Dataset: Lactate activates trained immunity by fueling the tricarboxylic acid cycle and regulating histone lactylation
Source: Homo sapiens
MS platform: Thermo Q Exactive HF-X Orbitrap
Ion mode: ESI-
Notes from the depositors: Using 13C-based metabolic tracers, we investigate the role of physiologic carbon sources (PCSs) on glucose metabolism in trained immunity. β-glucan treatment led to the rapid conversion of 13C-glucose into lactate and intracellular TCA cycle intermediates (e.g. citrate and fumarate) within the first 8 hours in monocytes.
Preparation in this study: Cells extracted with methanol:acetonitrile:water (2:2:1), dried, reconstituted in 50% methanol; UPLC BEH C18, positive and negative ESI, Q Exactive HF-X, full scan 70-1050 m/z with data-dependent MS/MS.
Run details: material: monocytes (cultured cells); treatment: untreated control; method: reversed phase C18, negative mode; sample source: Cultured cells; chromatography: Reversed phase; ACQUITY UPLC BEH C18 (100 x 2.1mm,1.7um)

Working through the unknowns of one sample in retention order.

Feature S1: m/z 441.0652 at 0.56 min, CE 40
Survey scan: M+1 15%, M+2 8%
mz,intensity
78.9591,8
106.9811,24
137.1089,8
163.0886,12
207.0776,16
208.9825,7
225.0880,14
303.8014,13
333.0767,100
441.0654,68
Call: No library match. Formula candidates: C16H18N4O7PS- (87% of fragment height); C14H21N2O10S2- (81% of fragment height).

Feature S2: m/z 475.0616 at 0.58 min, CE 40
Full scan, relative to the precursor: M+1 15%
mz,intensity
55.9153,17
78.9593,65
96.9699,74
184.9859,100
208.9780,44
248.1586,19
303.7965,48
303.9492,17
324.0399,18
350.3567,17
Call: Likely inorganic or metal-containing ion. Confidence 0.65.

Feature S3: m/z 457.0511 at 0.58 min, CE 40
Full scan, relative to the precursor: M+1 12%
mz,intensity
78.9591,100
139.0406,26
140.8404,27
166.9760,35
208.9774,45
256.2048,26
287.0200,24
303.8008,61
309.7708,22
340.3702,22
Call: Likely inorganic or metal-containing ion. Confidence 0.65.

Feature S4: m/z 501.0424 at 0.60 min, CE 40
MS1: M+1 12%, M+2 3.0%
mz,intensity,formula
62.9969,6,
78.9592,100,O3P-
96.9698,54,H2O4P-
100.9914,6,
208.9779,12,
241.0123,58,C6H10O8P-
259.0229,26,C6H12O9P-
303.8021,13,
403.0660,20,C12H20O13P- (loss of H3PO4)
501.0410,7,C12H23O17P2- (precursor)
Call: Ion formula probably C12H23O17P2-. Confidence 0.74.

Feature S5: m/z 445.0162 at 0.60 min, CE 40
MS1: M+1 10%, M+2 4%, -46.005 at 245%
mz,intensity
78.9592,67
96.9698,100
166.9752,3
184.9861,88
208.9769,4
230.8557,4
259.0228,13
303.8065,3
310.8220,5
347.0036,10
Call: Likely inorganic or metal-containing ion. Confidence 0.80.

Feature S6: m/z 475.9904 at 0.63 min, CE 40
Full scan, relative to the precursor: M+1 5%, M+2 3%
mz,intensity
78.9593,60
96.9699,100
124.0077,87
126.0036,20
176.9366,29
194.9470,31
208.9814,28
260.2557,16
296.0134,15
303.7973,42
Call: Likely inorganic or metal-containing ion. Confidence 0.65.

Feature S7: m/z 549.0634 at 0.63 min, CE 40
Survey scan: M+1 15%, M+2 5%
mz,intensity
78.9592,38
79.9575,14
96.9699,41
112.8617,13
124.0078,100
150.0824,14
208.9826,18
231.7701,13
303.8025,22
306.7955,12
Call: Likely inorganic or metal-containing ion. Confidence 0.65.

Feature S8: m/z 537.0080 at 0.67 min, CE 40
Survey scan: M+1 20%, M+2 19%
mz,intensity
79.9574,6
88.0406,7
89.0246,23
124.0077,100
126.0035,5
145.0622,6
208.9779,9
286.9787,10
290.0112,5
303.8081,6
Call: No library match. Formula: undetermined.

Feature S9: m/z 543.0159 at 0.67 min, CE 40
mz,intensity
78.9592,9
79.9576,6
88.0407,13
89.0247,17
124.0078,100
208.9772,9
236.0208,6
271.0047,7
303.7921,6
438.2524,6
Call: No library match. Formula: undetermined. The spectrum may be mixed.

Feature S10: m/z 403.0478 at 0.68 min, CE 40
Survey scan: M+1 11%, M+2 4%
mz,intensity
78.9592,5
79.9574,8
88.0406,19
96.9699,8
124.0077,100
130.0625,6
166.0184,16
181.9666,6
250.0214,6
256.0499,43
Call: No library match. Formula: undetermined.

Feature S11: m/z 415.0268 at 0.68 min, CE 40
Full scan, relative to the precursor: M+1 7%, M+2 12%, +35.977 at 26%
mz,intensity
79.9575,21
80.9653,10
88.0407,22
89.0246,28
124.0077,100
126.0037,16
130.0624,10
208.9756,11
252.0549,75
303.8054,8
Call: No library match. Formula: undetermined.

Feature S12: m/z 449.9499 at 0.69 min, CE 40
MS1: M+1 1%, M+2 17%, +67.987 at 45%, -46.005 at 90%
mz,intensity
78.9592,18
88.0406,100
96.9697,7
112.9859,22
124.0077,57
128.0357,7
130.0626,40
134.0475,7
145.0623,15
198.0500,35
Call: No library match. Formula: undetermined.

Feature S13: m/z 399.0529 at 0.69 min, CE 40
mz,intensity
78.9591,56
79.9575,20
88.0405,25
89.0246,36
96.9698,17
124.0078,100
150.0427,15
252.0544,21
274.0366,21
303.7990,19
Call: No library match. Formula: undetermined. The spectrum may be mixed.

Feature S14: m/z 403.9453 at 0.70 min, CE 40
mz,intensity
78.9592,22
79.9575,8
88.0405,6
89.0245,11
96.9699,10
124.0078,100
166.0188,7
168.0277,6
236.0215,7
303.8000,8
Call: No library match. Formula: undetermined. The spectrum may be mixed.

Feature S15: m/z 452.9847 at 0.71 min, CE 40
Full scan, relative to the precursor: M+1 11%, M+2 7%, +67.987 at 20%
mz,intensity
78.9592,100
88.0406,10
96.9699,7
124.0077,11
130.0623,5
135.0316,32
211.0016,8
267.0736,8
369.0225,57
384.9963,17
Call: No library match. Formula: undetermined.

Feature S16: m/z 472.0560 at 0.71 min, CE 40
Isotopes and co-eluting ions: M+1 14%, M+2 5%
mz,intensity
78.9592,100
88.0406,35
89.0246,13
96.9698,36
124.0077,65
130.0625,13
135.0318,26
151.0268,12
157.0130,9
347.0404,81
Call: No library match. Formula: undetermined.

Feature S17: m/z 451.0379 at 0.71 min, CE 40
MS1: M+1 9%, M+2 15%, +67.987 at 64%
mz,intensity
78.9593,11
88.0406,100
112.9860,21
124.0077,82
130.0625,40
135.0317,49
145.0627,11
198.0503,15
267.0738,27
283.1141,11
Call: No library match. Formula: undetermined.

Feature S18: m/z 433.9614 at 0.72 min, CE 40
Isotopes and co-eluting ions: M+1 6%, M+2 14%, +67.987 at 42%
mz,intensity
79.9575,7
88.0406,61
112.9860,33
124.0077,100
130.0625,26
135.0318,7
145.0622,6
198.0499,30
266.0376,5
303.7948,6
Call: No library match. Formula: undetermined.

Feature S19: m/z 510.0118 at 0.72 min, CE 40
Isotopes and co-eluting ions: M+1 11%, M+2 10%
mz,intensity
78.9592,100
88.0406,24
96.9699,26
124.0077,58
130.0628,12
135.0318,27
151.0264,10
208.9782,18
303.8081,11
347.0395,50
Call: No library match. Formula: undetermined.

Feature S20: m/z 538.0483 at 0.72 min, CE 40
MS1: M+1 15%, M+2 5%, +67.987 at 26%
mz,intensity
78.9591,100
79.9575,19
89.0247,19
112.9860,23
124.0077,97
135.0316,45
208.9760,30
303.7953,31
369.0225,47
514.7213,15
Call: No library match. Formula: undetermined.

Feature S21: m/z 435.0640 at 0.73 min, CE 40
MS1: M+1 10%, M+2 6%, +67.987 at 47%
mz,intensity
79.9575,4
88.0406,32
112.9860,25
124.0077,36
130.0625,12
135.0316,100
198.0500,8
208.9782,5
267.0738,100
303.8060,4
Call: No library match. Formula: undetermined.

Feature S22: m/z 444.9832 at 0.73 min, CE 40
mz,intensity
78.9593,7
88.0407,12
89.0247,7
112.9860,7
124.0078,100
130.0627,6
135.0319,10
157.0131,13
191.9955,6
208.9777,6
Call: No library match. Formula: undetermined. The spectrum may be mixed.

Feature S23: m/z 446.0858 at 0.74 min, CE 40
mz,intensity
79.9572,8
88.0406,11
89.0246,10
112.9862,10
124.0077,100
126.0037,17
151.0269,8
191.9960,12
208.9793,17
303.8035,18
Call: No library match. Formula: undetermined. The spectrum may be mixed.

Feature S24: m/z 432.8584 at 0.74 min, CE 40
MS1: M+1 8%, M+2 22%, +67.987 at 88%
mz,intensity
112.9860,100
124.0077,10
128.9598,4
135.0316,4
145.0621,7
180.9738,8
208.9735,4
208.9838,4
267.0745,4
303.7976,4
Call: Likely inorganic or metal-containing ion. Confidence 0.80.

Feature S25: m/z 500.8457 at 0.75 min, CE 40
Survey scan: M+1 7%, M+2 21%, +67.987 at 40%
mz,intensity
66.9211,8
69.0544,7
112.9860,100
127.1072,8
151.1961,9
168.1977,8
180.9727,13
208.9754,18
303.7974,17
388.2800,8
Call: Likely inorganic or metal-containing ion. Confidence 0.65.

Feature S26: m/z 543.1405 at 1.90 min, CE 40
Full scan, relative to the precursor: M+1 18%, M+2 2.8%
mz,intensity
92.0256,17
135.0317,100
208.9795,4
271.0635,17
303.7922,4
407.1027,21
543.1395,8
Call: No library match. Formula: undetermined.

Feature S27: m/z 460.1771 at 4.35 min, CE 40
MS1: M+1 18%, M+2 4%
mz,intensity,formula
99.0567,9,C4H7N2O-
128.0357,33,C5H6NO3-
143.0468,52,C5H7N2O3-
179.0471,8,C8H7N2O3-
208.9768,18,
210.0888,9,C9H12N3O3-
254.0789,13,C10H12N3O5-
272.0894,25,C10H14N3O6- (loss of C9H16O2S)
303.8054,13,
306.0772,100,C10H16N3O6S- (loss of C9H14O2)
Call: Ion formula probably C19H30N3O8S-. Confidence 0.78.

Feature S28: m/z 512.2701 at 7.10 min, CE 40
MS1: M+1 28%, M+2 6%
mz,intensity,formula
56.9204,4,
79.9576,13,
80.9653,2,HO3S-
106.9811,7,C2H3O3S-
124.0077,9,C2H6NO3S-
208.9740,3,
208.9838,2,
303.8063,4,
509.0583,2,
512.2694,100,C26H42NO7S- (precursor)
Call: Ion formula probably C26H42NO7S-. Confidence 0.80.
Chance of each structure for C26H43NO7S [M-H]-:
  7-oxo-taurodeoxycholate, CC(CCC(=O)NCCS(=O)(=O)O)C1CCC2C3C(=O)CC4CC(O)CCC4(C)C3CC(O)C12C (29%)
  CC(CCC(=O)NCCS(=O)(=O)O)C1CCC2C3C(O)CC4CC(=O)CCC4(C)C3CC(O)C12C (13%)
  CC(C=CC(=O)NCCS(=O)(=O)O)C1CCC2C3C(O)C(O)C4CC(O)CCC4(C)C3CCC12C (4%)
  other (54%)

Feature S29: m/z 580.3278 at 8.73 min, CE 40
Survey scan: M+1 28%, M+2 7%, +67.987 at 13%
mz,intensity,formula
78.9592,45,O3P-
122.9856,15,C2H4O4P-
195.1399,15,C12H19O2-
224.0692,13,C7H15NO5P-
277.2172,24,C18H29O2-
295.2283,83,C18H31O3-
303.8021,16,
472.7602,10,
495.7751,9,
520.3057,100,C25H47NO8P- (loss of C2H4O2)
Call: Tentatively the lipid LPC 18:2;O (C26H50NO8P, [M+HCOO]-). Confidence 0.77.

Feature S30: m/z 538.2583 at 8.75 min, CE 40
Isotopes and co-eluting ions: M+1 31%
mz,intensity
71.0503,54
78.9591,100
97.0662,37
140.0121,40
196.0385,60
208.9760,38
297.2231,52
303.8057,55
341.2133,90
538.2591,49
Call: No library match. Formula: undetermined.
